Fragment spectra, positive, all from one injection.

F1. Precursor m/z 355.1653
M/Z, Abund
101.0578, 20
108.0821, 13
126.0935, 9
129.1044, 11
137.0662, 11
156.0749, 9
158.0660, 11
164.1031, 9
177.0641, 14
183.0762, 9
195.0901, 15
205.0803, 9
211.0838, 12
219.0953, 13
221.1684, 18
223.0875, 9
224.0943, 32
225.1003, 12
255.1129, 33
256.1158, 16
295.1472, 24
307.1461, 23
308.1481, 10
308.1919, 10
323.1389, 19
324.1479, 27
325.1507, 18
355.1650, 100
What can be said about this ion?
Neutral losses: CH4O to 323.1389. Fragments with one fitting formula: 108.0821 C7H10N+. It comes off at 2.6 min.

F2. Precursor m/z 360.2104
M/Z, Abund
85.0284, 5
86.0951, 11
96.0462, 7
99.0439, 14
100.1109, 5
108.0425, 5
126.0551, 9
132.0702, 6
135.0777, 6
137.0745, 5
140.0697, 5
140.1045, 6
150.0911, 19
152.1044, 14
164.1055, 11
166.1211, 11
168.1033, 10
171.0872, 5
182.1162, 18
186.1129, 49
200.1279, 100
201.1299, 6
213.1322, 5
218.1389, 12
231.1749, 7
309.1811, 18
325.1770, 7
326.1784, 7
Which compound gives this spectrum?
Best ion formula, uncertain: C16H30N3O6+. The call may need more than this one scan. It comes off at 1.3 min.
Peak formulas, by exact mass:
85.0284: C4H5O2+
86.0951: C5H12N+
99.0439: C5H7O2+
100.1109: C6H14N+
126.0551: C6H8NO2+
135.0777: C4H11N2O3+
140.0697: C7H10NO2+
150.0911: C9H12NO+
152.1044: C4H14N3O3+
164.1055: C10H14NO+
166.1211: C10H16NO+
168.1033: C9H14NO2+
182.1162: C10H16NO2+
186.1129: C9H16NO3+
200.1279: C10H18NO3+
218.1389: C10H20NO4+
325.1770: C16H25N2O5+

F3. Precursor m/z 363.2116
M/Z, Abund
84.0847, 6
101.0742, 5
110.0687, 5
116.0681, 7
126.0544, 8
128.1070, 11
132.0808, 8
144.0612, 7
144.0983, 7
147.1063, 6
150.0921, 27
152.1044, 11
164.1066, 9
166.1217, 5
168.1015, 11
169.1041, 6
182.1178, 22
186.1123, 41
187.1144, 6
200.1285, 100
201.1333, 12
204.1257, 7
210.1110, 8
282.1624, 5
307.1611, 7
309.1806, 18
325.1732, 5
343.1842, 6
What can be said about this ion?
Likely formula C16H30N2O7 ([M+H]+, ion C16H31N2O7+). It comes off at 1.7 min.
Peak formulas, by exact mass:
126.0544: C6H8NO2+
128.1070: C7H14NO+
132.0808: C9H10N+
150.0921: C9H12NO+
164.1066: C10H14NO+
166.1217: C10H16NO+
168.1015: C9H14NO2+
182.1178: C10H16NO2+
186.1123: C9H16NO3+
200.1285: C10H18NO3+
309.1806: C16H25N2O4+

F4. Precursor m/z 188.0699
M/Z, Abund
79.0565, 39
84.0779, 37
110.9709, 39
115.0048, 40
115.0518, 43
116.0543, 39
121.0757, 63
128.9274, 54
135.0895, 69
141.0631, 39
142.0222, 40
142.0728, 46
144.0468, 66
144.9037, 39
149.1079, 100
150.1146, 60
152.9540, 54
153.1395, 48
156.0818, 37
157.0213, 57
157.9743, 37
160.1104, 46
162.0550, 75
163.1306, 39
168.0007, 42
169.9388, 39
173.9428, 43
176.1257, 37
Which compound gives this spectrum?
Best ion formula, uncertain: C11H10NO2+. The call may need more than this one scan. Some main peaks are unassigned, so the spectrum may be mixed. It comes off at 1.9 min.

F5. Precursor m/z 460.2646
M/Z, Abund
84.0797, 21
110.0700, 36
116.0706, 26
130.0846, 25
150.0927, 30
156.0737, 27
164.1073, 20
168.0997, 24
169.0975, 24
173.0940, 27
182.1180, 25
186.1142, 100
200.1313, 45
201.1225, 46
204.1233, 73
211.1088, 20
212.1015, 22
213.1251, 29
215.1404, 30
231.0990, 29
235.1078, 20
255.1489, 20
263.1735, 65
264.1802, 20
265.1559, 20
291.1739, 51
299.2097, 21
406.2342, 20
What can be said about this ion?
Neutral losses: 3 H2O to 406.2342. Fragments with one fitting formula: 116.0706 C5H10NO2+, 84.0797 C5H10N+. It comes off at 2.7 min.

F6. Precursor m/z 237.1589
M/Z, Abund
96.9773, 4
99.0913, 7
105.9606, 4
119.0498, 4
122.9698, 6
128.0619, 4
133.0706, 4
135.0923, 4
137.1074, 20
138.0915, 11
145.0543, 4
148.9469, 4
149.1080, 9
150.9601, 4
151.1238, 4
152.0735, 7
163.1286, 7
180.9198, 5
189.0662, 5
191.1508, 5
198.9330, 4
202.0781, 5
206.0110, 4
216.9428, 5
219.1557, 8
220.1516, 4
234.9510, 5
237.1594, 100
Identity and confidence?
Best ion formula, uncertain: C13H21N2O2+. This scan alone may not settle the call. It comes off at 2.3 min.

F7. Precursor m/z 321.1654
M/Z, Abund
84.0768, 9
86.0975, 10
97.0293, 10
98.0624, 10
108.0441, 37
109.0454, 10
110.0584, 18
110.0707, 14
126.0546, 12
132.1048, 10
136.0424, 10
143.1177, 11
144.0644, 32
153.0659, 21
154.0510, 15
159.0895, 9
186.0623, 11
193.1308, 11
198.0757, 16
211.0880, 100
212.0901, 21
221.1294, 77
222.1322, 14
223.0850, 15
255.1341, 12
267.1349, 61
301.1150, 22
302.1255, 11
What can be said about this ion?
Ranked ion formulas (unconfirmed): C13H25N2O7+ (69% of fragment height). Neutral losses: 3 H2O to 267.1349. Fragments with one fitting formula: 97.0293 C5H5O2+, 86.0975 C5H12N+. It comes off at 0.7 min.

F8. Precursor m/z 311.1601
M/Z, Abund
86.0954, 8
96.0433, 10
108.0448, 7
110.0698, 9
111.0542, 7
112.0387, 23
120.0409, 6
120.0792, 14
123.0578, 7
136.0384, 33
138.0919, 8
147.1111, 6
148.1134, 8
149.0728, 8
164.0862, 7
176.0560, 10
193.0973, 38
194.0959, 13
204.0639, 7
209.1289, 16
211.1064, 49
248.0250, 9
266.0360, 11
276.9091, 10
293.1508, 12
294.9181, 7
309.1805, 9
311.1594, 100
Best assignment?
Ranked ion formulas (unconfirmed): C15H23N2O5+ (76% of fragment height). The first would be C15H22N2O5 as [M+H]+. Assuming C15H23N2O5+: fragment formulas: 293.1508 C15H21N2O4+, 211.1064 C10H15N2O3+, 209.1289 C11H17N2O2+, 194.0959 C14H12N+, 193.0973 C10H13N2O2+, 176.0560 C6H10NO5+, 148.1134 C10H14N+, 138.0919 C8H12NO+, 136.0384 C7H6NO2+, 112.0387 C5H6NO2+, 111.0542 C5H7N2O+, 108.0448 C6H6NO+, 96.0433 C5H6NO+, 86.0954 C5H12N+. Neutral losses: H2O to 293.1508. It comes off at 2.6 min.

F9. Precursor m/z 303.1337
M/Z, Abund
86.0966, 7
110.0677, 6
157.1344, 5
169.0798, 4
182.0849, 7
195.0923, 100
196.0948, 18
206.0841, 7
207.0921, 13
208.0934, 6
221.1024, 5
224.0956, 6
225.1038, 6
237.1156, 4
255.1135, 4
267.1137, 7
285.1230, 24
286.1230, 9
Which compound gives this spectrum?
[M+H]+ of C16H18N2O4; best candidate, uncertain: Aspergillspin B, OCC(O)C(O)CC(O)c1nccc2c1[nH]c1ccccc12. Class: Harmala alkaloids. It comes off at 2.4 min.
Peak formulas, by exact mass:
86.0966: C5H12N+
195.0923: C13H11N2+
207.0921: C14H11N2+
225.1038: C14H13N2O+
255.1135: C15H15N2O2+
267.1137: C16H15N2O2+
285.1230: C16H17N2O3+
Possible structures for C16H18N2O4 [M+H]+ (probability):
0.59 Aspergillspin B, OCC(O)C(O)CC(O)c1nccc2c1[nH]c1ccccc12
0.41 something else

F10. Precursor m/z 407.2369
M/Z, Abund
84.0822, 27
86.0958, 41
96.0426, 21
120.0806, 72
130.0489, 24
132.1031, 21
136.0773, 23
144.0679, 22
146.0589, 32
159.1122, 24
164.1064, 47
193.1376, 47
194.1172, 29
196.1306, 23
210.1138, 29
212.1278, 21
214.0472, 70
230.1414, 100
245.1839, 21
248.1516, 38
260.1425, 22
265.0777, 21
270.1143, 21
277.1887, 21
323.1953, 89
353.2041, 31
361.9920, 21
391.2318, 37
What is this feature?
Neutral losses: 3 H2O to 353.2041, C6H10O5 to 245.1839. Fragments with one fitting formula: 132.1031 C6H14NO2+, 120.0806 C8H10N+, 86.0958 C5H12N+, 84.0822 C5H10N+. It comes off at 2.5 min.

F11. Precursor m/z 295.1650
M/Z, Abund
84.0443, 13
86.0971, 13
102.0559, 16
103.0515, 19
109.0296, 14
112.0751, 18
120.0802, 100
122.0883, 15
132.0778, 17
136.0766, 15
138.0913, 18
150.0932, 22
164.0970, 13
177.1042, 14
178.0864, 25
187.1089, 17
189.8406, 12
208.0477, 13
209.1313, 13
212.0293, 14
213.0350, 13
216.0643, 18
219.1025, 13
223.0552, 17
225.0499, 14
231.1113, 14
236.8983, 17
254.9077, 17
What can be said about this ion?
Best ion formula, uncertain: C15H23N2O4+. This scan alone may not settle the call. It comes off at 1.1 min.

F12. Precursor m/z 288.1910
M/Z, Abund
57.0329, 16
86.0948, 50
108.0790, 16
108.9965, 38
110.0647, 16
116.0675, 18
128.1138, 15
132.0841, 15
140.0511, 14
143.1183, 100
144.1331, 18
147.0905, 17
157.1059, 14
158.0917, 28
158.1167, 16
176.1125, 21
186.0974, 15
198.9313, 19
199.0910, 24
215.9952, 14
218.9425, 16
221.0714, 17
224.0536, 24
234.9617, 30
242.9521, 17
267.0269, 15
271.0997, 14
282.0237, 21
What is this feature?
Fragments with one fitting formula: 57.0329 C3H5O+. It comes off at 1.9 min.

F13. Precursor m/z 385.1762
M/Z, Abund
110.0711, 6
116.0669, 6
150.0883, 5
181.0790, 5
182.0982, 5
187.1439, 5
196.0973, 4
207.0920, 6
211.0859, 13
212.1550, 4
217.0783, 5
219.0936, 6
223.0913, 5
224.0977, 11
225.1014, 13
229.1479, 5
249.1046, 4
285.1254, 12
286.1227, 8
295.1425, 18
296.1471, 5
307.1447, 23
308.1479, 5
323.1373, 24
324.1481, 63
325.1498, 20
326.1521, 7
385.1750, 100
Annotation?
Best ion formula, uncertain: C21H25N2O5+. It comes off at 2.4 min.
Peak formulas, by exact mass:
187.1439: C9H19N2O2+
196.0973: C10H14NO3+
207.0920: C14H11N2+
211.0859: C13H11N2O+
219.0936: C15H11N2+
225.1014: C14H13N2O+
285.1254: C16H17N2O3+
286.1227: C20H16NO+
295.1425: C18H19N2O2+
307.1447: C19H19N2O2+
323.1373: C19H19N2O3+
385.1750: precursor

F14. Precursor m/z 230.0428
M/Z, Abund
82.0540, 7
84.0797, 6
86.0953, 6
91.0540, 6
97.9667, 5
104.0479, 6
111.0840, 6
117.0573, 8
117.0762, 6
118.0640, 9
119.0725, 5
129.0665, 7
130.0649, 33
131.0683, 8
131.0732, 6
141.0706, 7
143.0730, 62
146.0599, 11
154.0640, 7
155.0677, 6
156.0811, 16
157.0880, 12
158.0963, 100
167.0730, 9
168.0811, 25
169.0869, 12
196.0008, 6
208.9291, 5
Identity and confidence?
Fragments with one fitting formula: 130.0649 C9H8N+. It comes off at 1.9 min.

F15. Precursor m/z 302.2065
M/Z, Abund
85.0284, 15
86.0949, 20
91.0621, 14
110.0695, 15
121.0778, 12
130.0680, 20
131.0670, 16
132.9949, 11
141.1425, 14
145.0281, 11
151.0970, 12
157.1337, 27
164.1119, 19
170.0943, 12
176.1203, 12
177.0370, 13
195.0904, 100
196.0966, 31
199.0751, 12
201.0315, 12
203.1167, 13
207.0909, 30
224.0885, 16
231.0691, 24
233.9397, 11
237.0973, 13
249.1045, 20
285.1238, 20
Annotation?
Fragments with one fitting formula: 86.0949 C5H12N+, 85.0284 C4H5O2+. It comes off at 2.2 min.

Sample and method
Organism or sample type: Mus musculus
Acquired on: maXis
Study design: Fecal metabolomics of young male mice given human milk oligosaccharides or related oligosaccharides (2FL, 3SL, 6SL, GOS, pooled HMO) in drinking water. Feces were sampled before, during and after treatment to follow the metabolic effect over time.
Time: day of treatment: d1
Treatment stage: Treatment
Material: feces
Treatment: HMO in drinking water
Method: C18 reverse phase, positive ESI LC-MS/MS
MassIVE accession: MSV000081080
